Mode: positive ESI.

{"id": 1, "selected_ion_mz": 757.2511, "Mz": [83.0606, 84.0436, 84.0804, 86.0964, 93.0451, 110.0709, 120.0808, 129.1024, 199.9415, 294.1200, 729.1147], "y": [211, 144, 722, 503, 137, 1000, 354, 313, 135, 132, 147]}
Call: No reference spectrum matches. Formula: undetermined. The spectrum may be mixed. It comes off at 15.8 min. Energy setting: 50.

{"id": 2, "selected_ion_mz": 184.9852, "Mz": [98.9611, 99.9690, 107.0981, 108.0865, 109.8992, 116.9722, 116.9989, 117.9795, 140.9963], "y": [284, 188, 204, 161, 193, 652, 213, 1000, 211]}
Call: Reads as inorganic or metal-containing ion. It comes off at 15.8 min. Energy setting: 50.

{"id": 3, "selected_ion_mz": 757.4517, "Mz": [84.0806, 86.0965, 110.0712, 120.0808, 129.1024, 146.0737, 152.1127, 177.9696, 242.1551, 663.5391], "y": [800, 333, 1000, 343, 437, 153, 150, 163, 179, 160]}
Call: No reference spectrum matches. Formula: undetermined. The spectrum may be mixed. It comes off at 15.8 min. Energy setting: 50.

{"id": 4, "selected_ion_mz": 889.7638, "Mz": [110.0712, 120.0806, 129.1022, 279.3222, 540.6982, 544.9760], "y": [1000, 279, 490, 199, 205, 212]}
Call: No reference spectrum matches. Formula: undetermined. It comes off at 15.8 min. Energy setting: 50.

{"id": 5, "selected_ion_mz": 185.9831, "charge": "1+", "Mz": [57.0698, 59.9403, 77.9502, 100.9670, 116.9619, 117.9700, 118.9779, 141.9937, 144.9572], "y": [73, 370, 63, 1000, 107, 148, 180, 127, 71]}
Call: Reads as inorganic or metal-containing ion. It comes off at 15.9 min. Energy setting: 50.

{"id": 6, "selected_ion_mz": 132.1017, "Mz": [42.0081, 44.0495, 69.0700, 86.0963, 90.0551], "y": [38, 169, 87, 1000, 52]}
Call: [M+H]+ of C6H13NO2; probably Leucine, CC(C)CC(N)C(=O)O or a near isomer. Class: Carboxylic acids and derivatives. It comes off at 15.9 min. Energy setting: 50.
Peaks:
- 44.0495 = C2H6N+ (C4H8O2 lost)
- 69.0700 = C5H9+ (CH5NO2 lost)
- 86.0963 = C5H12N+ (CH2O2 lost)
- 90.0551 = C3H8NO2+ (C3H6 lost)
Possible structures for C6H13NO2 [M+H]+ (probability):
- Leucine, CC(C)CC(N)C(=O)O 0.82
- none of these 0.18

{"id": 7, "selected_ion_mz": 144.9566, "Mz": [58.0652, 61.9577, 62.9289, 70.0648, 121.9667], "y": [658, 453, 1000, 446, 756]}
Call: Reads as inorganic or metal-containing ion. It comes off at 15.9 min. Energy setting: 50.

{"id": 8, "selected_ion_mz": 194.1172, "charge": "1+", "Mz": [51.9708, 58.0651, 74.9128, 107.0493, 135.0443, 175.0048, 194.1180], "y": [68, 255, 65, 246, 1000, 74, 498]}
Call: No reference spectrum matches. Formula: undetermined. Mass differences fit C3H9N to 135.0443. It comes off at 15.9 min. Energy setting: 50.

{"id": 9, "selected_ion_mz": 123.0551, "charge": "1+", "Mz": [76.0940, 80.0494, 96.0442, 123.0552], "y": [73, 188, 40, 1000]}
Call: Likely formula C6H6N2O ([M+H]+, ion C6H7N2O+). It comes off at 15.9 min. Energy setting: 50.
Peaks:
- 80.0494 = C5H6N+ (HNCO lost)
- 96.0442 = C5H6NO+ (HCN lost)
- 123.0552 = C6H7N2O+ precursor
Possible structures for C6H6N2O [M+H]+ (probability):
- Nicotinamide, NC(=O)c1cccnc1 0.49
- Isonicotinamide, NC(=O)c1ccncc1 0.14
- CC1=NNC(=O)C12C=C2 (in silico) 0.03
- none of these 0.34

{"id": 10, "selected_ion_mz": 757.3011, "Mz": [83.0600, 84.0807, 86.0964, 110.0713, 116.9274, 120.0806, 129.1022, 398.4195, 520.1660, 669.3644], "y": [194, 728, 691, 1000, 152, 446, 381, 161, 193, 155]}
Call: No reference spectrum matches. Formula: undetermined. The spectrum may be mixed. It comes off at 15.9 min. Energy setting: 50.

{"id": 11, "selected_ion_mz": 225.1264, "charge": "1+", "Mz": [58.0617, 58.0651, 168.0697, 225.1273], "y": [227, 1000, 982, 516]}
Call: Likely formula C8H20N2O3S ([M+H]+, ion C8H21N2O3S+). A better scan would help confirm this. It comes off at 15.9 min. Energy setting: 50.
Peaks:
- 58.0651 = C3H8N+ (C5H13NO3S lost)
- 168.0697 = C5H14NO3S+ (C3H7N lost)
- 225.1273 = C8H21N2O3S+ precursor

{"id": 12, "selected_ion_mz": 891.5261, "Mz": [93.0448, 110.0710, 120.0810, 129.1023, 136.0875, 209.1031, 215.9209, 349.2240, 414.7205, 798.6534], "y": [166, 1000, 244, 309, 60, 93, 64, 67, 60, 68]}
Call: Best ion formula, uncertain: C46H69N10O8+. What was isolated is the M+2 isotope of that ion. It comes off at 15.9 min. Energy setting: 50.

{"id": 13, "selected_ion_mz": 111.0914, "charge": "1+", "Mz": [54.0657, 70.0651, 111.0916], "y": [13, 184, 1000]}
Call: The ion is C6H11N2+. A better scan would help confirm this. It comes off at 15.9 min. Energy setting: 50.
Peaks:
- 70.0651 = C4H8N+ (C2H3N lost)
- 111.0916 = C6H11N2+ precursor

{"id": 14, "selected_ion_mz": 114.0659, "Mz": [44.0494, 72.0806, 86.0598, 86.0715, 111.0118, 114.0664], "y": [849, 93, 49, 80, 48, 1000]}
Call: Likely Creatinine, CN1CC(=O)NC1=N (C4H7N3O, [M+H]+). Class: Carboxylic acids and derivatives. It comes off at 15.9 min. Energy setting: 50.
Peaks:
- 44.0494 = C2H6N+ (C2H2N2O lost)
- 86.0715 = C3H8N3+ (CO lost)
- 114.0664 = C4H8N3O+ precursor
Possible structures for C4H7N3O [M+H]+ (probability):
- Creatinine, CN1CC(=O)NC1=N 0.87
- none of these 0.13

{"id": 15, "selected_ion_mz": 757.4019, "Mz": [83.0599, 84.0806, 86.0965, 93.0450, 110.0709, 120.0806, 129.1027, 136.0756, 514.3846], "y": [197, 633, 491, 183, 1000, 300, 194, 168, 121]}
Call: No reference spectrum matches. Formula: undetermined. The spectrum may be mixed. It comes off at 15.9 min. Energy setting: 50.

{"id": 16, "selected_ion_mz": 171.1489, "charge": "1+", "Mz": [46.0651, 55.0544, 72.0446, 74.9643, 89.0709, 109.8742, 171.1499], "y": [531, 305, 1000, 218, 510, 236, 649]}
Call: Likely 3-Cyclohexyl-1,1-dimethylurea, CN(C)C(=O)NC1CCCCC1 (C9H18N2O, [M+H]+). Class: Organic carbonic acids and derivatives. It comes off at 15.9 min. Energy setting: 50.
Peaks:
- 46.0651 = C2H8N+ (C7H11NO lost)
- 55.0544 = C4H7+ (C5H12N2O lost)
- 72.0446 = C3H6NO+ (C6H13N lost)
- 89.0709 = C3H9N2O+ (C6H10 lost)
- 171.1499 = C9H19N2O+ precursor
Possible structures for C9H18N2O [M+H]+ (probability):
- 3-Cyclohexyl-1,1-dimethylurea, CN(C)C(=O)NC1CCCCC1 0.90
- none of these 0.10

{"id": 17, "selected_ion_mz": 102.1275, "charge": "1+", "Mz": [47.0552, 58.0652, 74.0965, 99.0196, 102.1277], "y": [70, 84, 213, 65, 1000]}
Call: Likely formula C6H15N ([M+H]+, ion C6H16N+). Class: Organonitrogen compounds. It comes off at 15.9 min. Energy setting: 50.
Peaks:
- 58.0652 = C3H8N+ (C3H8 lost)
- 74.0965 = C4H12N+ (C2H4 lost)
- 102.1277 = C6H16N+ precursor
Possible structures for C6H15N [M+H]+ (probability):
- Triethylamine, CCN(CC)CC 0.41
- hexylamine, CCCCCCN 0.18
- methanidyl(pentan-2-yl)azanium, [CH2-][NH2+]C(C)CCC 0.03
- none of these 0.38

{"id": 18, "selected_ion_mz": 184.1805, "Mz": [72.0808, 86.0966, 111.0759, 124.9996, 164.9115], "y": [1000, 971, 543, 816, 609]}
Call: Likely formula C10H21N3 ([M+H]+, ion C10H22N3+). The spectrum may be mixed. It comes off at 15.9 min. Energy setting: 50.
Peaks:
- 72.0808 = C4H10N+ (C6H12N2 lost)
- 86.0966 = C5H12N+ (C5H10N2 lost)

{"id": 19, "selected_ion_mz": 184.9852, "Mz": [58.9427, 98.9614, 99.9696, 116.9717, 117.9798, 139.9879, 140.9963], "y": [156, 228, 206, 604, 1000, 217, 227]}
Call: Reads as inorganic or metal-containing ion. It comes off at 15.9 min. Energy setting: 50.

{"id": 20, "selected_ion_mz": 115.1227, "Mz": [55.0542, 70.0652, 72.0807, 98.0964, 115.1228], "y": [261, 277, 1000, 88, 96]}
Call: Likely formula C6H14N2 ([M+H]+, ion C6H15N2+). It comes off at 15.9 min. Energy setting: 50.
Peaks:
- 55.0542 = C4H7+ (C2H8N2 lost)
- 70.0652 = C4H8N+ (C2H7N lost)
- 72.0807 = C4H10N+ (C2H5N lost)
- 98.0964 = C6H12N+ (NH3 lost)
- 115.1228 = C6H15N2+ precursor
Possible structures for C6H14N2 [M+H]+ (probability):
- 2,4,5-trimethylimidazolidine, CC1NC(C)C(C)N1 0.05
- 2-methyl-1,3-diazepane, CC1NCCCCN1 0.04
- N'-ethenylbutane-1,4-diamine, C=CNCCCCN 0.04
- 2-(aziridin-1-yl)-2-methylpropan-1-amine, CC(C)(CN)N1CC1 0.03
- none of these 0.84

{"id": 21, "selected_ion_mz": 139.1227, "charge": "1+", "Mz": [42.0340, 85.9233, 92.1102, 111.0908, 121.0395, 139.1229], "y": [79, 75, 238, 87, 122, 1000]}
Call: Best ion formula, uncertain: C8H15N2+. It comes off at 15.9 min. Energy setting: 50.

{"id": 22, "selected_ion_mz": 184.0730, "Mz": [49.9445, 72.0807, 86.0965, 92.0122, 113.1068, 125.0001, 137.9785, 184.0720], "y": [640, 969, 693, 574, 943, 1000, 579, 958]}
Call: The ion is C5H15NO4P+. Possibly formed in the source. The spectrum may be mixed. It comes off at 15.9 min. Energy setting: 50.

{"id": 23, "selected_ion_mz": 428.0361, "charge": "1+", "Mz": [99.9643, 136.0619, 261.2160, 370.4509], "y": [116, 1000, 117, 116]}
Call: [M+H]+ of C10H15N5O10P2; probably Adenosine 3',5'-diphosphate, Nc1ncnc2c1ncn2C1OC(COP(=O)(O)O)C(OP(=O)(O)O)C1O or a near isomer. Class: Purine nucleotides. It comes off at 15.9 min. Energy setting: 50.
Peaks:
- 136.0619 = C5H6N5+
Possible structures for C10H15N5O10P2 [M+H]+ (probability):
- Adenosine 5'-diphosphate, Nc1ncnc2c1ncn2C1OC(COP(=O)(O)OP(=O)(O)O)C(O)C1O 0.30
- Adenosine 3',5'-diphosphate, Nc1ncnc2c1ncn2C1OC(COP(=O)(O)O)C(OP(=O)(O)O)C1O 0.06
- adenosine-2'-5'-diphosphate, Nc1ncnc2c1ncn2C1OC(COP(=O)(O)O)C(O)C1OP(=O)(O)O 0.05
- none of these 0.59

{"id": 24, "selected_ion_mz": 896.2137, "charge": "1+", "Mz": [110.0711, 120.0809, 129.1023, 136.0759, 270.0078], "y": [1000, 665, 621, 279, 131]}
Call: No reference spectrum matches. Formula: undetermined. The spectrum may be mixed. It comes off at 15.9 min. Energy setting: 50.

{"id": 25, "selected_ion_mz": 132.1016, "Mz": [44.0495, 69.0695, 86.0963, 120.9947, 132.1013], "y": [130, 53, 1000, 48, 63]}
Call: [M+H]+ of C6H13NO2; probably Leucine, CC(C)CC(N)C(=O)O or a near isomer. Class: Carboxylic acids and derivatives. It comes off at 15.9 min. Energy setting: 50.
Peaks:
- 44.0495 = C2H6N+ (C4H8O2 lost)
- 69.0695 = C5H9+ (CH5NO2 lost)
- 86.0963 = C5H12N+ (CH2O2 lost)
- 132.1013 = C6H14NO2+ precursor
Possible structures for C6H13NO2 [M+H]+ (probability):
- Leucine, CC(C)CC(N)C(=O)O 0.82
- none of these 0.18

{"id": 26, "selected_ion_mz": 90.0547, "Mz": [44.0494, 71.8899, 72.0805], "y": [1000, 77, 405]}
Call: Likely formula C3H7NO2 ([M+H]+, ion C3H8NO2+). It comes off at 15.9 min. Energy setting: 50.
Peaks:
- 44.0494 = C2H6N+ (CH2O2 lost)
Possible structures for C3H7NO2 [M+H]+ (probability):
- beta-Alanine, NCCC(=O)O 0.14
- Sarcosine, CNCC(=O)O 0.03
- Alanine, CC(N)C(=O)O 0.03
- none of these 0.80

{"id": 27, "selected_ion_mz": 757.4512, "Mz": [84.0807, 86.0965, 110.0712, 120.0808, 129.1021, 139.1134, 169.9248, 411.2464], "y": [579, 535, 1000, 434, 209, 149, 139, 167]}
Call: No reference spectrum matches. Formula: undetermined. The spectrum may be mixed. It comes off at 15.9 min. Energy setting: 50.

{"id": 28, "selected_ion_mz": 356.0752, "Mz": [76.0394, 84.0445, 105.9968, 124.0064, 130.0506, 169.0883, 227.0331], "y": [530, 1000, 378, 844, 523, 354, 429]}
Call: [M+H]+ of C10H17N3O9S; probably Glutathionesulfonic acid, NC(CCC(=O)NC(CS(=O)(=O)O)C(=O)NCC(=O)O)C(=O)O or a near isomer. Class: Carboxylic acids and derivatives. It comes off at 15.9 min. Energy setting: 50.
Peaks:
- 76.0394 = C2H6NO2+
- 84.0445 = C4H6NO+
- 124.0064 = C2H6NO3S+
- 130.0506 = C5H8NO3+
- 227.0331 = C5H11N2O6S+ (C5H7NO3 lost)
Possible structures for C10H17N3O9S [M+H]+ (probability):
- Glutathionesulfonic acid, NC(CCC(=O)NC(CS(=O)(=O)O)C(=O)NCC(=O)O)C(=O)O 0.74
- none of these 0.26

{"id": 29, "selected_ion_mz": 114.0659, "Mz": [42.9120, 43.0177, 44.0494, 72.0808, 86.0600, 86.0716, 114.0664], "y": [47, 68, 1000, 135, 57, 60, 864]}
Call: Likely Creatinine, CN1CC(=O)NC1=N (C4H7N3O, [M+H]+). Class: Carboxylic acids and derivatives. It comes off at 16.0 min. Energy setting: 50.
Peaks:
- 43.0177 = C2H3O+ (C2H5N3 lost)
- 44.0494 = C2H6N+ (C2H2N2O lost)
- 86.0716 = C3H8N3+ (CO lost)
- 114.0664 = C4H8N3O+ precursor
Possible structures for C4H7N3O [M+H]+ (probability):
- Creatinine, CN1CC(=O)NC1=N 0.87
- none of these 0.13

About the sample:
Sample origin: Homo sapiens (uninfected)
Instrument: Thermo Orbitrap Exploris 240
Health: uninfected
Material: red blood cells
Time: 8 h
Treatment: vehicle (DMSO)
This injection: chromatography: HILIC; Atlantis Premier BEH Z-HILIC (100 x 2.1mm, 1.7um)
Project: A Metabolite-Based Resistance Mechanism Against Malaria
